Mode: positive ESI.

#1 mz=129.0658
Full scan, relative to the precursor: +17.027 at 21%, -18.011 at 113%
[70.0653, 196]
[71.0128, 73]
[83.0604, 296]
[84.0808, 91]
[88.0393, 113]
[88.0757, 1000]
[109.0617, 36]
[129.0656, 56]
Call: Ion C5H9N2O2+, likely [M+H]+ of C5H8N2O2; structure open. Some main peaks are unassigned, so the spectrum may be mixed. Eluted at 1156 s. CE 53.

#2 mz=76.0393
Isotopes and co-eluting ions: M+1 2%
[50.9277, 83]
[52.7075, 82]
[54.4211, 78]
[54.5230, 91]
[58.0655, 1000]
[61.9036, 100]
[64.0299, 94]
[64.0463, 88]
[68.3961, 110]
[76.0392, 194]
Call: Tentative composition C2H6NO2+. Some main peaks are unassigned, so the spectrum may be mixed. Eluted at 1158 s. CE 53.

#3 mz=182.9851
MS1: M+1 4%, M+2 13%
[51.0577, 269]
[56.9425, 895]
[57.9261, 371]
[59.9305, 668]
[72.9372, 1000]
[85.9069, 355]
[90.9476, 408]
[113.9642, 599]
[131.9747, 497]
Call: Likely inorganic or metal-containing ion. Eluted at 1155 s. CE 53.

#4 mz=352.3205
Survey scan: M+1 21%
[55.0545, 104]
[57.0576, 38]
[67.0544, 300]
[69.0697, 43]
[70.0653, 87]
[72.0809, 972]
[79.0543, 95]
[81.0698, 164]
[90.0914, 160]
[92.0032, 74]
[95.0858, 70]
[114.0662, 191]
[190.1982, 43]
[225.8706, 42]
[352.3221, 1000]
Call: [M+H]+ of C22H41NO2; a weak lead is 2-(dimethylamino)ethyl (9Z,12Z)-octadeca-9,12-dienoate, CCCCCC=CCC=CCCCCCCCC(=O)OCCN(C)C or something close to it. Eluted at 1162 s. CE 53.
Peak formulas, by exact mass: 352.3221 C22H42NO2+ precursor; 95.0858 C7H11+; 90.0914 C4H12NO+; 81.0698 C6H9+; 79.0543 C6H7+; 72.0809 C4H10N+; 70.0653 C4H8N+; 69.0697 C5H9+; 67.0544 C5H7+; 55.0545 C4H7+
Candidates for C22H41NO2 [M+H]+, with the chance of each: 2-(dimethylamino)ethyl (9Z,12Z)-octadeca-9,12-dienoate, CCCCCC=CCC=CCCCCCCCC(=O)OCCN(C)C: 56%; N-(1-hydroxybutan-2-yl)octadeca-9,12-dienamide, CCCCCC=CCC=CCCCCCCCC(=O)NC(CC)CO: 5%; other: 39%

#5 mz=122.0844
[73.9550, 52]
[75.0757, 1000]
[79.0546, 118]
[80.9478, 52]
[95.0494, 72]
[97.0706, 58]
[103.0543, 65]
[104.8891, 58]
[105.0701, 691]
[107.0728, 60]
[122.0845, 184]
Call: Low-mass fragments fit 79.0546 C6H7+. The spectrum may be mixed. Eluted at 1162 s. CE 53.

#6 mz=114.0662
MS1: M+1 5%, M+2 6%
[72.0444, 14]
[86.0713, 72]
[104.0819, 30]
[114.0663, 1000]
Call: [M+H]+ of C4H7N3O, probably Creatinine, CN1CC(=O)NC1=N. Eluted at 1161 s. CE 53.
Peak formulas, by exact mass: 114.0663 C4H8N3O+ precursor; 86.0713 C3H8N3+ loss of CO; 72.0444 C3H6NO+ loss of CH2N2
Candidates, with the chance of each: Creatinine, CN1CC(=O)NC1=N as [M+H]+: 71%; Creatine, CN(CC(=O)O)C(=N)N as [M+H-H2O]+: 5%; other: 24%

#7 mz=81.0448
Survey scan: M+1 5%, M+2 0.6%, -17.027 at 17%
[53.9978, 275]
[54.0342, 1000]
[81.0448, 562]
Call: Ion C4H5N2+, likely [M+H]+ of C4H4N2; structure open. Eluted at 1155 s. CE 53.
Peak formulas, by exact mass: 81.0448 C4H5N2+ precursor; 54.0342 C3H4N+ loss of HCN
Candidates for C4H4N2 [M+H]+, with the chance of each: Pyrimidine, c1cncnc1: 15%; Pyridazine, c1ccnnc1: 7%; Pyrazine, c1cnccn1: 7%; other: 71%

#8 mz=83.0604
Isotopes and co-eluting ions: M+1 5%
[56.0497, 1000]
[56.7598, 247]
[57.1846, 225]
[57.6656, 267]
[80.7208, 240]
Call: Ion C4H7N2+, likely [M+H]+ of C4H6N2; structure open. A better scan would help confirm this. Eluted at 1158 s. CE 53.
Peak formulas, by exact mass: 56.0497 C3H6N+ loss of HCN
Candidates for C4H6N2 [M+H]+, with the chance of each: Fomepizole, Cc1cn[nH]c1: 19%; 1-Methylimidazole, Cn1ccnc1: 5%; other: 76%

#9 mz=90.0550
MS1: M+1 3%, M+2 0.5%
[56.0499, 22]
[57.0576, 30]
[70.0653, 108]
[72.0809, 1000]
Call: Composition C3H8NO2+; not identified further. Possibly formed in the source. Some main peaks are unassigned, so the spectrum may be mixed. Eluted at 1155 s. CE 53.

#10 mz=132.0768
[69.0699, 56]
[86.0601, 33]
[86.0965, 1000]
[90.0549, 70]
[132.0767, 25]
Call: Composition C4H10N3O2+; not identified further. Some main peaks are unassigned, so the spectrum may be mixed. The spectrum may be mixed. Eluted at 1152 s. CE 53.

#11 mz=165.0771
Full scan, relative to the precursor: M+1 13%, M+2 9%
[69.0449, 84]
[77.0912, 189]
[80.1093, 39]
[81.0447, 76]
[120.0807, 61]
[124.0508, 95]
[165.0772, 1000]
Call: Tentative composition C7H9N4O+. Eluted at 1152 s. CE 53.

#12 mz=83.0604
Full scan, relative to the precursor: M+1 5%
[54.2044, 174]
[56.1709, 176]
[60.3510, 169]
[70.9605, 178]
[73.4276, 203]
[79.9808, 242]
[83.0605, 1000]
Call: Composition C4H7N2+; not identified further. A better scan would help confirm this. Some main peaks are unassigned, so the spectrum may be mixed. Eluted at 1158 s. CE 53.

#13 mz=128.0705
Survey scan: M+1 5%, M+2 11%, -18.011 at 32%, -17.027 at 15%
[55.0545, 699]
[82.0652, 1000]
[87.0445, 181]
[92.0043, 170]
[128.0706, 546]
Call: Ion C6H10NO2+, likely [M+H]+ of C6H9NO2; structure open. Eluted at 1156 s. CE 53.
Peak formulas, by exact mass: 128.0706 C6H10NO2+ precursor; 87.0445 C4H7O2+ loss of C2H3N; 82.0652 C5H8N+ loss of CH2O2; 55.0545 C4H7+ loss of C2H3NO2
Candidates for C6H9NO2 [M+H]+, with the chance of each: 4-Methylene-proline, C=C1CNC(C(=O)O)C1: 13%; 2,3,4,5-tetrahydropyridine-2-carboxylic acid, O=C(O)C1CCCC=N1: 9%; Baikiain, O=C(O)C1CC=CCN1: 4%; other: 74%

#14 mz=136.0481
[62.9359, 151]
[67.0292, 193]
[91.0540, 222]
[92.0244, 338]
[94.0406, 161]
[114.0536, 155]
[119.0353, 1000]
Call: Composition C4H7N3NaO+; not identified further. Another ion of the same compound would help confirm this. The spectrum may be mixed. Eluted at 1162 s. CE 53.

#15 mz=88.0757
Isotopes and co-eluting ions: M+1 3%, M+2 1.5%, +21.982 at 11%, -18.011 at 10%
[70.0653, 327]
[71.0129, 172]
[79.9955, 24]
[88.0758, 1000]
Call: Ion C4H10NO+, likely [M+H]+ of C4H9NO; structure open. Eluted at 1165 s. CE 53.
Peak formulas, by exact mass: 88.0758 C4H10NO+ precursor; 70.0653 C4H8N+ loss of H2O
Candidates for C4H9NO [M+H]+, with the chance of each: 2-(1-Aziridinyl)ethanol, OCCN1CC1: 26%; 3-aminobut-3-en-2-ol, C=C(N)C(C)O: 5%; (1-methylaziridin-2-yl)methanol, CN1CC1CO: 3%; other: 66%

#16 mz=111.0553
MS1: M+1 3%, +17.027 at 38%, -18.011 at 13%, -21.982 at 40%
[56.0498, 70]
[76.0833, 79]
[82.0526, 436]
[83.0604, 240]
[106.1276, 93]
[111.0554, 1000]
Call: Ion C5H7N2O+, likely [M+H]+ of C5H6N2O; structure open. Class: Azoles. Eluted at 1156 s. CE 53.
Peak formulas, by exact mass: 111.0554 C5H7N2O+ precursor; 83.0604 C4H7N2+ loss of CO; 56.0498 C3H6N+ loss of C2HNO
Candidates for C5H6N2O [M+H]+, with the chance of each: Imidazole-4-acetaldehyde, O=CCc1c[nH]cn1: 42%; other: 58%

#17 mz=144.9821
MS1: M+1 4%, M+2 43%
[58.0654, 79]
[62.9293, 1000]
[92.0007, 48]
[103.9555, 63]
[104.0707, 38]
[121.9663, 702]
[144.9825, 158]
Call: Likely inorganic or metal-containing ion. Eluted at 1162 s. CE 53.

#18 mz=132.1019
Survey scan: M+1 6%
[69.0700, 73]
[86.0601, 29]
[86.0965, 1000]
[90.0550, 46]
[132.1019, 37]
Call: [M+H]+ of C6H13NO2; a weak lead is Leucine, CC(C)CC(N)C(=O)O or something close to it. Eluted at 1161 s. CE 53.
Peak formulas, by exact mass: 132.1019 C6H14NO2+ precursor; 90.0550 C3H8NO2+ loss of C3H6; 86.0965 C5H12N+ loss of CH2O2; 69.0700 C5H9+ loss of CH5NO2
Candidates for C6H13NO2 [M+H]+, with the chance of each: Leucine, CC(C)CC(N)C(=O)O: 55%; Isoleucine, CCC(C)C(N)C(=O)O: 6%; other: 39%

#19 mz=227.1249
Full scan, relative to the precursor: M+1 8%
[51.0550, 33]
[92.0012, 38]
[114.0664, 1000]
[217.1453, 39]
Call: Composition C8H15N6O2+; not identified further. A better scan would help confirm this. Eluted at 1162 s. CE 53.
Peak formulas, by exact mass: 114.0664 C4H8N3O+

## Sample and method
Acquired on: Thermo Q Exactive Orbitrap
Sample metadata: run type: pooled QC; sample source: Quality Control; chromatography: HILIC; Merck SeQuant ZIC-HILIC (150 x 2.1 mm, 5 µm); material: Duodenum; treatment group: Quality Control
Dataset: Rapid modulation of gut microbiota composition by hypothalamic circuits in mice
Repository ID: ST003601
